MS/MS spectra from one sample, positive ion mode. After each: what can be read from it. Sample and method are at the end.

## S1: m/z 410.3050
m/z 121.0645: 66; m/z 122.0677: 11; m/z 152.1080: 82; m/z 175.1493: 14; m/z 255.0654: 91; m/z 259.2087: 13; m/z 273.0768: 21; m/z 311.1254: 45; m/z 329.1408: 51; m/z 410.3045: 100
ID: Composition C27H40NO2+; not identified further. tR 8.9 min.

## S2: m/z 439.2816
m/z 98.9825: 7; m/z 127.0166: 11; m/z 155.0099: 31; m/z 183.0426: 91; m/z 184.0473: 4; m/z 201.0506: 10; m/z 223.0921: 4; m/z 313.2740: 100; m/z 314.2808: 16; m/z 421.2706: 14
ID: [M+H]+ of C21H43O7P; a weak lead is CCCCCCCCCCCCCCCC(=O)OCC(O)COP(=O)(O)OCC or something close to it. Likely class: Glycerophospholipids. A better scan would help confirm this. tR 8.9 min.
Chance of each structure for C21H43O7P [M+H]+: CCCCCCCCCCCCCCCC(=O)OCC(O)COP(=O)(O)OCC, p=0.53 | CCCCCCCCCCCCCCCC(=O)OCC(O)COP(=O)(OC)OC, p=0.08 | other, p=0.39
Annotated peaks: 155.0099: C3H8O5P+ | 183.0426: C5H12O5P+ | 313.2740: C19H37O3+ | 421.2706: C21H42O6P+

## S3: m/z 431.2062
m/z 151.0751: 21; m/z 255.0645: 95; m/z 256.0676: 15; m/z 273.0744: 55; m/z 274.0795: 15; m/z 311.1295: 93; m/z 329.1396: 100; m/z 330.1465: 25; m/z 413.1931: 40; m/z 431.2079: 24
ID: Likely formula C24H30O7 ([M+H]+, ion C24H31O7+). tR 8.9 min.

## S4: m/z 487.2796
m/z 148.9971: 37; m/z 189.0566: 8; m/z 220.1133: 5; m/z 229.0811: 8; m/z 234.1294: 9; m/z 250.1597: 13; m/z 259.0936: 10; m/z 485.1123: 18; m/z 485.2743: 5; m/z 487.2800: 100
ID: Best ion formula, uncertain: C23H45NaO7P+. tR 9.0 min.

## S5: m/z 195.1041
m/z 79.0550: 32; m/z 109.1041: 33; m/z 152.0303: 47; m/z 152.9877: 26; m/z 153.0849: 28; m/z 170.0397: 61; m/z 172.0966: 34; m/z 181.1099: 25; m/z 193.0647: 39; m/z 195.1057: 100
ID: Precursor loses C3H2O3 to 109.1041. tR 9.0 min.

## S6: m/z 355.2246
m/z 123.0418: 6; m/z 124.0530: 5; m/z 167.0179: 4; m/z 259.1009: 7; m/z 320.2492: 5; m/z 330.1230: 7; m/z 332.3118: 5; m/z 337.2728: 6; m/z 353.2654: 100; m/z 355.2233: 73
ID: Composition C21H32NaO3+; not identified further. Another ion of the same compound would help confirm this. Much of the strong signal is not assigned to this ion. tR 9.1 min.

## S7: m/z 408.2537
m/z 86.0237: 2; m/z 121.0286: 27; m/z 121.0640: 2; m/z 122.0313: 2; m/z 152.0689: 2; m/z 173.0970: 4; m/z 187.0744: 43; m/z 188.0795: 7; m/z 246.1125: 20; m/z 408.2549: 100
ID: Best ion formula, uncertain: C26H34NO3+. A better scan would help confirm this. tR 9.1 min.
Annotated peaks: 86.0237: C3H4NO2+ | 121.0286: C7H5O2+ | 121.0640: C8H9O+ | 173.0970: C12H13O+ | 187.0744: C12H11O2+ | 246.1125: C14H16NO3+ | 408.2549: C26H34NO3+ (precursor)

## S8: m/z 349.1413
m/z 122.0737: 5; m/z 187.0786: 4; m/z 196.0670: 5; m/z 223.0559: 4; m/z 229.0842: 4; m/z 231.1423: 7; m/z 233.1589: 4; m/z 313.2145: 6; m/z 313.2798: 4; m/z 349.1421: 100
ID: Best ion formula, uncertain: C20H22NaO4+. A better scan would help confirm this. tR 9.1 min.

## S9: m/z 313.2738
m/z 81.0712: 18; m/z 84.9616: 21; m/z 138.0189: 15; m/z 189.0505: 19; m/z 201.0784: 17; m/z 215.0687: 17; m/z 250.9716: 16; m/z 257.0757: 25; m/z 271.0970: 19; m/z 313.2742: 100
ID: Best ion formula, uncertain: C19H37O3+. Much of the strong signal is not assigned to this ion. tR 9.1 min.

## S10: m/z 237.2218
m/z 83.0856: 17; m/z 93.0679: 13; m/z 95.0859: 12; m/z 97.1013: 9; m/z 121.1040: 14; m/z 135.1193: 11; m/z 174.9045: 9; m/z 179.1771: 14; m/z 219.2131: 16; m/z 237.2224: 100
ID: Composition C16H29O+; not identified further. tR 9.1 min.

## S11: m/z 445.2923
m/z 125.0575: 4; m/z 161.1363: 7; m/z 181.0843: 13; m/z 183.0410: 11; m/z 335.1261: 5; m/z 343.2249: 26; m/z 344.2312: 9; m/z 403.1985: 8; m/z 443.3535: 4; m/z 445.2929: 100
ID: Best ion formula, uncertain: C25H42NaO5+. tR 9.2 min.
Annotated peaks: 125.0575: C5H10NaO2+ | 181.0843: C8H14NaO3+ | 343.2249: C20H32NaO3+ | 445.2929: C25H42NaO5+ (precursor)

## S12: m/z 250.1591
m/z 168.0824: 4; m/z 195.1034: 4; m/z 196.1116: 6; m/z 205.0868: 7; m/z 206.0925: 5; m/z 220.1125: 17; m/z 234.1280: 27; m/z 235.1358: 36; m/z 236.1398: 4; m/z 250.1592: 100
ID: Likely formula C18H19N ([M+H]+, ion C18H20N+). tR 9.2 min.
Annotated peaks: 195.1034: C14H13N+• | 196.1116: C14H14N+ | 220.1125: C16H14N+ | 234.1280: C17H16N+ | 235.1358: C17H17N+• | 250.1592: C18H20N+ (precursor)

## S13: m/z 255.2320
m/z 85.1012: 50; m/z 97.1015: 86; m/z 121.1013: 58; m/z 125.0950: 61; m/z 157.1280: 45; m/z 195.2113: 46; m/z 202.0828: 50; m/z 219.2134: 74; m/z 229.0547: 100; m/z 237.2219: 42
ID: Best ion formula, uncertain: C16H31O2+. Much of the strong signal is not assigned to this ion. tR 9.2 min.

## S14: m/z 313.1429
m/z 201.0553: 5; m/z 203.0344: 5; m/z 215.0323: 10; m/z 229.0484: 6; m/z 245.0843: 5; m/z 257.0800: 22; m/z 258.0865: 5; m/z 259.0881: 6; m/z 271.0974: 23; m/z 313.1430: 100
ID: Best ion formula, uncertain: C19H21O4+. tR 9.2 min.

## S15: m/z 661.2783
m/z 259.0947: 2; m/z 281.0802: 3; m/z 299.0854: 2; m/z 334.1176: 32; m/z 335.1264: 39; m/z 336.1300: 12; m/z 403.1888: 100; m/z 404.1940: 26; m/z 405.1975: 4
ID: Likely formula C39H42O8 ([M+Na]+, ion C39H42NaO8+). tR 9.2 min.
Annotated peaks: 334.1176: C19H19NaO4+• | 335.1264: C19H20NaO4+ | 403.1888: C24H28NaO4+

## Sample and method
Organism: Citrus sinensis
MS platform: maXis 4G
Preparation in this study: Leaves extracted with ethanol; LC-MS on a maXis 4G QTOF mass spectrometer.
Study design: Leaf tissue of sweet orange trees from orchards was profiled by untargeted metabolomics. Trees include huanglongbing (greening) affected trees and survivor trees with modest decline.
Material: leaf
Method: maXis 4G LC-MS
Extract: ethanol
Dataset: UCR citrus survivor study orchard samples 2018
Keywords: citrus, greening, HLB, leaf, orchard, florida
